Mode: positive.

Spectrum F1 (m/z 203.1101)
203.1108 32 C10H19O2S+ precursor
179.9814 2
159.0923 2
157.1013 3
141.0910 47 C8H13O2+ loss of C2H6S
125.0598 2
123.0805 14 C8H11O+ loss of C2H8OS
120.8785 5
115.0561 3
113.0960 3
113.0598 2
111.0806 3
111.0440 4
100.0245 2
99.0803 3
99.0441 100 C5H7O2+
97.0649 14 C6H9O+
95.0856 19 C7H11+
93.0701 2
85.0649 2
83.0493 4 C5H7O+
81.0701 12 C6H9+
81.0336 3
79.0544 2
Assignment: Ion formula probably C10H19O2S+. (p = 0.82). Retention time: 0.8 min.

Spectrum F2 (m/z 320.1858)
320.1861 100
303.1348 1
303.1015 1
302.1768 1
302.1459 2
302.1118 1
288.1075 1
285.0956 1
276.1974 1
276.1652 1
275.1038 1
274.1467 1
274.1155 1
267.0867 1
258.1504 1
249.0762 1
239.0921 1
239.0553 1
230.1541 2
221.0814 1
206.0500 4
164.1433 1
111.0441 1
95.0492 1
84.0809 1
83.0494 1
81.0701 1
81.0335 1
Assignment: Ion formula probably C18H26NO4+. A better scan would help confirm this. Retention time: 0.8 min.

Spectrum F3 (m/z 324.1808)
324.1816 100 C17H26NO5+ precursor
307.1298 4
306.1716 1
306.1402 2
306.1017 3
292.1398 4
280.1640 1
279.1350 1
278.1425 1
278.1077 1
274.1305 1
260.0930 1
181.0502 1 C9H9O4+
146.0816 1 C6H12NO3+
138.1278 4 C9H16N+
130.0863 3 C6H12NO2+
127.0395 1 C6H7O3+
126.0551 2 C6H8NO2+
121.0284 3 C7H5O2+
111.0443 1 C6H7O2+
110.0598 1 C6H8NO+
99.0442 1 C5H7O2+
98.0602 1 C5H8NO+
97.0287 1 C5H5O2+
94.0655 1 C6H8N+
87.0442 2 C4H7O2+
85.0286 2 C4H5O2+
83.0493 1 C5H7O+
Assignment: Ion formula probably C17H26NO5+. A better scan would help confirm this. (p = 0.83). Retention time: 0.8 min.
Ranked candidates: Tenulin, CC1CC2OC(=O)C3(C)C2C(OC3(C)O)C2(C)C(=O)C=CC12 as [M+NH4]+ (0.06); 17-hydroxylated guignardone A, C=C(CO)C1CCC2(C)OC3=C(CC12)C(=O)C1(O)COC3C1 as [M+NH4]+ (0.05); Alloxydim, C=CCON=C(CCC)C1=C(O)C(C(=O)OC)C(C)(C)CC1=O as [M+H]+ (0.04); other (0.85)

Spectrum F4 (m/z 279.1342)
279.1353 100 C14H19N2O4+ precursor
262.1068 4 C14H16NO4+ loss of NH3
261.1505 3
261.1234 14 C14H17N2O3+ loss of H2O
261.0869 2
244.0952 3
233.1540 3
219.0574 2
215.1435 3
215.1070 3
201.0914 2 C13H13O2+ loss of CH6N2O2
161.0964 2 C11H13O+
159.1173 3 C12H15+
159.0810 2 C11H11O+
149.0234 13 C8H5O3+
147.0917 6 C9H11N2+
139.0390 3 C7H7O3+
137.0598 3 C8H9O2+
131.0862 2 C10H11+
125.0596 2 C7H9O2+
121.1015 2 C9H13+
109.0650 3 C7H9O+
107.0858 2 C8H11+
99.0442 2 C5H7O2+
97.0284 3 C5H5O2+
95.0492 4 C6H7O+
87.0442 2 C4H7O2+
83.0492 3 C5H7O+
Assignment: Ion formula C14H19N2O4+; adduct and structure open. A better scan would help confirm this. (p = 0.92). Retention time: 0.9 min.

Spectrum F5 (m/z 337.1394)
337.1406 100 C16H21N2O6+ precursor
320.1211 5
319.1605 3
319.1294 20 C16H19N2O5+ loss of H2O
319.0923 5
305.1121 3
301.1178 3 C16H17N2O4+ loss of 2 H2O
293.1536 2
291.1328 4
291.0972 3 C14H15N2O5+ loss of C2H6O
277.1169 3
275.1397 3 C15H19N2O3+ loss of CH2O3
273.1238 2 C15H17N2O3+ loss of CH2O2 + H2O
173.0964 2 C12H13O+
153.0547 2 C8H9O3+
145.1011 2 C11H13+
126.0550 2 C6H8NO2+
123.0806 2 C8H11O+
121.0280 2 C7H5O2+
111.0442 3 C6H7O2+
110.0599 2 C6H8NO+
107.0856 2 C8H11+
99.0440 3 C5H7O2+
95.0493 2 C6H7O+
93.0698 2 C7H9+
87.0442 2 C4H7O2+
85.0285 3 C4H5O2+
83.0492 3 C5H7O+
Assignment: Ion C16H21N2O6+, likely [M+H]+ of C16H20N2O6; structure open. A better scan would help confirm this. (p = 0.74). Retention time: 0.8 min.

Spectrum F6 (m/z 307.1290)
307.1302 100 C15H19N2O5+ precursor
290.1044 1
289.1539 3
289.1188 9 C15H17N2O4+ loss of H2O
275.1388 1
271.1074 2 C15H15N2O3+ loss of 2 H2O
263.1762 7
263.1405 2
261.1234 2 C14H17N2O3+ loss of CH2O2
245.1660 1
245.1288 3 C14H17N2O2+ loss of CH2O3
243.1124 1 C14H15N2O2+ loss of CH2O2 + H2O
177.1024 1 C10H13N2O+
168.1018 1 C9H14NO2+
162.0909 2 C10H12NO+
151.0757 1 C9H11O2+
145.1009 1 C11H13+
126.0551 1 C6H8NO2+
122.0600 2 C7H8NO+
121.0650 1 C8H9O+
109.0649 1 C7H9O+
108.0809 1 C7H10N+
97.0283 1 C5H5O2+
95.0492 1 C6H7O+
93.0700 1 C7H9+
87.0442 1 C4H7O2+
85.0285 1 C4H5O2+
83.0494 1 C5H7O+
Assignment: Ion formula probably C15H19N2O5+. (p = 0.81). Retention time: 0.8 min.

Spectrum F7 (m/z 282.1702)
282.1704 100 C15H24NO4+ precursor
265.1189 1
264.1607 2
264.1211 3
264.0870 1
246.1317 1
237.1241 1
236.1271 1
236.0923 1
229.0705 1
222.1492 1 C13H20NO2+ loss of C2H4O2
218.1158 1
218.0822 1
214.1070 1 C10H16NO4+ loss of C5H8
208.1330 1 C12H18NO2+ loss of C3H6O2
204.1016 1 C12H14NO2+ loss of C3H10O2
169.0495 1 C8H9O4+
138.1278 1 C9H16N+
136.0619 1
133.0494 2 C5H9O4+
127.0391 1 C6H7O3+
115.0390 2 C5H7O3+
97.0284 3 C5H5O2+
95.0854 1 C7H11+
86.0602 1 C4H8NO+
85.0283 1 C4H5O2+
83.0858 1 C6H11+
81.0701 1 C6H9+
Assignment: Ion formula probably C15H24NO4+. (p = 0.75). Retention time: 0.8 min.

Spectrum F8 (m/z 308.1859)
308.1861 100 C17H26NO4+ precursor
291.1618 1
291.1331 6
291.1002 2
290.1769 2
290.1431 2
290.1038 1
262.1448 2 C15H20NO3+ loss of C2H6O
245.1159 1
195.0655 2 C10H11O4+
178.9502 3
176.0923 4 C7H14NO4+
162.0763 2 C6H12NO4+
153.0550 1 C8H9O3+
147.0654 1 C6H11O4+
138.0549 2 C7H8NO2+
135.0440 4 C8H7O2+
134.0599 1 C8H8NO+
129.0547 2 C6H9O3+
126.0550 2 C6H8NO2+
113.0598 1 C6H9O2+
111.0442 3 C6H7O2+
110.0600 1 C6H8NO+
101.0598 2 C5H9O2+
99.0439 1 C5H7O2+
96.0443 1 C5H6NO+
87.0443 1 C4H7O2+
85.0291 1 C4H5O2+
Assignment: Ion formula probably C17H26NO4+. (p = 0.77). Retention time: 0.9 min.

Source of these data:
Source given for the study: environmental samples
MS platform: Q Exactive
Study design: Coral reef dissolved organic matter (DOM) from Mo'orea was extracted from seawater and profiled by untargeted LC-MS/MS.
Material: seawater DOM (PPL extract)
Method: Q Exactive LC-MS/MS, PPL extract
Setting: coral reef, Mo'orea
Dataset: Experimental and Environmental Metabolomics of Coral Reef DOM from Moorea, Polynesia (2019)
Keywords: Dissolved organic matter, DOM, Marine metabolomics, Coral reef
